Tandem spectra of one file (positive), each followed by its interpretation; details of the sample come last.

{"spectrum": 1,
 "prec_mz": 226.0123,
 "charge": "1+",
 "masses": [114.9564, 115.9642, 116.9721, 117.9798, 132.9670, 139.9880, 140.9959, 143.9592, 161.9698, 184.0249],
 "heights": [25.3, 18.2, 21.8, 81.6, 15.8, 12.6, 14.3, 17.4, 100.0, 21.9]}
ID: Likely inorganic or metal-containing ion. Retention time: 409 s.

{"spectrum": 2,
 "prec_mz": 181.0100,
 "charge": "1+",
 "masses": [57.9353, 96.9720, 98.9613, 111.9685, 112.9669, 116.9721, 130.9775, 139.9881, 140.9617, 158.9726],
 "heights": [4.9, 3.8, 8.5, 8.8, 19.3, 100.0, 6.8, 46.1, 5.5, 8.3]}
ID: Likely inorganic or metal-containing ion. Retention time: 495 s.

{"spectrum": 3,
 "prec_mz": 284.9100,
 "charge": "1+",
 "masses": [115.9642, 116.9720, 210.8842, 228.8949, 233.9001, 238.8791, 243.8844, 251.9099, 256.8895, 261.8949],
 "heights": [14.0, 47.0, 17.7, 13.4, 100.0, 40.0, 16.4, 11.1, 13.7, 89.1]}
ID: Likely inorganic or metal-containing ion. Retention time: 495 s.

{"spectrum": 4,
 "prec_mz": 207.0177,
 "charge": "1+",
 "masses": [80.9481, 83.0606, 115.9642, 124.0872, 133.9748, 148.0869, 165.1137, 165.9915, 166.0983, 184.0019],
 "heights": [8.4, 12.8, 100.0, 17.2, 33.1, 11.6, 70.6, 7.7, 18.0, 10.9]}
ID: Likely inorganic or metal-containing ion. A better scan would help confirm this. Retention time: 430 s.

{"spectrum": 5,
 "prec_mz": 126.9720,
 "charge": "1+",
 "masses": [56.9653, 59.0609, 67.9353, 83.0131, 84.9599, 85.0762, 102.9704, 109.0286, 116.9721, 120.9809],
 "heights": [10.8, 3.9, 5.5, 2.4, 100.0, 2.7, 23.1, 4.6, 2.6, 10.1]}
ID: Likely inorganic or metal-containing ion. Retention time: 496 s.

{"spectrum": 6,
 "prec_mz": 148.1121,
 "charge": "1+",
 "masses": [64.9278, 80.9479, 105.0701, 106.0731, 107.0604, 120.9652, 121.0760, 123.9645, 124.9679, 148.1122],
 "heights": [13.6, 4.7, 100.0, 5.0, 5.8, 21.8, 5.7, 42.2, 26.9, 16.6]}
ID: Ion formula probably C10H14N+. A better scan would help confirm this. Retention time: 421 s.

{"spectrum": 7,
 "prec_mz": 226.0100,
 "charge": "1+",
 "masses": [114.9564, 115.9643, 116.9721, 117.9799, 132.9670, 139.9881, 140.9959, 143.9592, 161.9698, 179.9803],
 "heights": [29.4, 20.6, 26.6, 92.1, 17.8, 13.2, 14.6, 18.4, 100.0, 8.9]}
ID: Likely inorganic or metal-containing ion. Retention time: 499 s.

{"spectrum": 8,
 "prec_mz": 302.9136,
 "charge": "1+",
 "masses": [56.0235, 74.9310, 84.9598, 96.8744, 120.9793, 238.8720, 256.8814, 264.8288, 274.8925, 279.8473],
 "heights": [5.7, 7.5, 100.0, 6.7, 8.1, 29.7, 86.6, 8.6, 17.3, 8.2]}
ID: Likely inorganic or metal-containing ion. Retention time: 551 s.

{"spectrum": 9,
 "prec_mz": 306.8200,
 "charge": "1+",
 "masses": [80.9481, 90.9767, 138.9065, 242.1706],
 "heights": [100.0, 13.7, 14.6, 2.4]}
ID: Likely inorganic or metal-containing ion. Retention time: 442 s.

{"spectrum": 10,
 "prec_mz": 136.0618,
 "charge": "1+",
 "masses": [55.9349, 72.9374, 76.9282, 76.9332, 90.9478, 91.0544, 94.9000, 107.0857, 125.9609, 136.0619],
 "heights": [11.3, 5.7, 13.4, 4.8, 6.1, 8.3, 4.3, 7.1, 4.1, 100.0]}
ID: Likely inorganic or metal-containing ion. A better scan would help confirm this. Retention time: 543 s.

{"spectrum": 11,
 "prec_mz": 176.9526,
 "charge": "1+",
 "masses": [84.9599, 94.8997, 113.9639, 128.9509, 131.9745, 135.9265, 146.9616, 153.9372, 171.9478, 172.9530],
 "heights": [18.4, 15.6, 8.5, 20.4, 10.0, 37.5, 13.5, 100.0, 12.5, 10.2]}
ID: Likely inorganic or metal-containing ion. Retention time: 500 s.

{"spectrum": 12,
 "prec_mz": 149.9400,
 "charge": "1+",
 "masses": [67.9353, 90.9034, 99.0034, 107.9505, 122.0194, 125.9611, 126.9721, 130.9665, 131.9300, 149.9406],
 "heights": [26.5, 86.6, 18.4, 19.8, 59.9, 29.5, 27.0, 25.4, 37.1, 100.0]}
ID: Likely inorganic or metal-containing ion. Retention time: 509 s.

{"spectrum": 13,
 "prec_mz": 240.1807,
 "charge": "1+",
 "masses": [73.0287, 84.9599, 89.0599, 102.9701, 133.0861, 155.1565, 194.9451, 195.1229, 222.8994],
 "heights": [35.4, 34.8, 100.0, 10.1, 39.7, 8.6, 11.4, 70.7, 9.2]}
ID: [M+NH4]+ of C10H22O5; a weak lead is 3,6,9,12-Tetraoxatetradecan-1-ol, CCOCCOCCOCCOCCO or something close to it. Retention time: 555 s.
Peaks: 195.1229 = C8H19O5+ | 89.0599 = C4H9O2+ | 73.0287 = C3H5O2+
Possible structures for C10H22O5 [M+NH4]+ (probability): 3,6,9,12-Tetraoxatetradecan-1-ol, CCOCCOCCOCCOCCO, p=0.43 | other, p=0.57

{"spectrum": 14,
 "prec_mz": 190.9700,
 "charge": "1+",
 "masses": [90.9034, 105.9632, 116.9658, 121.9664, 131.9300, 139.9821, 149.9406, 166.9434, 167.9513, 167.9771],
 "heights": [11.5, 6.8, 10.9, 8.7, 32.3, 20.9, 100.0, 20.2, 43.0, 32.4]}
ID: Likely inorganic or metal-containing ion. Retention time: 517 s.

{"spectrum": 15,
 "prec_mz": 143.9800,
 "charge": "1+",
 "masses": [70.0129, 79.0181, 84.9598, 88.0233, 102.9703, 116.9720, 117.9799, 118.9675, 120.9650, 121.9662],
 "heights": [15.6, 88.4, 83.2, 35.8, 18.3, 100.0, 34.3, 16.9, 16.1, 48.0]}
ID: Likely inorganic or metal-containing ion. Retention time: 499 s.

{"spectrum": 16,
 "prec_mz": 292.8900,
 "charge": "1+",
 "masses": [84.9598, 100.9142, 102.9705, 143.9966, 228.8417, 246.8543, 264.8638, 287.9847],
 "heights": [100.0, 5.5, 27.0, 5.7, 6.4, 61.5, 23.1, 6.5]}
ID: Likely inorganic or metal-containing ion. Retention time: 554 s.

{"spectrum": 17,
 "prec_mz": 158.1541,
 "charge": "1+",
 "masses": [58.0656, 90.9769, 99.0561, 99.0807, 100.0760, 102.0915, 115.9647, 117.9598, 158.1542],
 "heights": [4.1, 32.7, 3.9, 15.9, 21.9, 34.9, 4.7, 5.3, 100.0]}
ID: C9H20NO+; most likely C9H19NO as [M+H]+. No structure assigned. Retention time: 400 s.
Peaks: 158.1542 = C9H20NO+ precursor | 102.0915 = C5H12NO+ | 100.0760 = C5H10NO+ | 99.0807 = C6H11O+ | 58.0656 = C3H8N+

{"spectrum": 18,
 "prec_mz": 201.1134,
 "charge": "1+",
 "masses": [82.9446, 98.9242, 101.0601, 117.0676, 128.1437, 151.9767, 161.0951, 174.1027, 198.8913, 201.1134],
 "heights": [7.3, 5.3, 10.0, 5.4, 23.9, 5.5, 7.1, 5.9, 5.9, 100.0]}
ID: Composition C10H17O4+; not identified further. May be an in-source fragment. Retention time: 438 s.

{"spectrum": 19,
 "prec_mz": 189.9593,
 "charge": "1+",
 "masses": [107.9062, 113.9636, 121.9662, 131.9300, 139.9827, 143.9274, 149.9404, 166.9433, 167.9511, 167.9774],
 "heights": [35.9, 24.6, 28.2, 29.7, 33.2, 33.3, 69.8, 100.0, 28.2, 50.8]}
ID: Likely inorganic or metal-containing ion. Retention time: 546 s.

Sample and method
Source given for the study: environmental samples
Instrument: Q Exactive
Preparation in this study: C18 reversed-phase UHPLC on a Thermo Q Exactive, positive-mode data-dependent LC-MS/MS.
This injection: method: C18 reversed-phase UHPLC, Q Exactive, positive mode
Project: EMP 500 Metabolomics
Keywords: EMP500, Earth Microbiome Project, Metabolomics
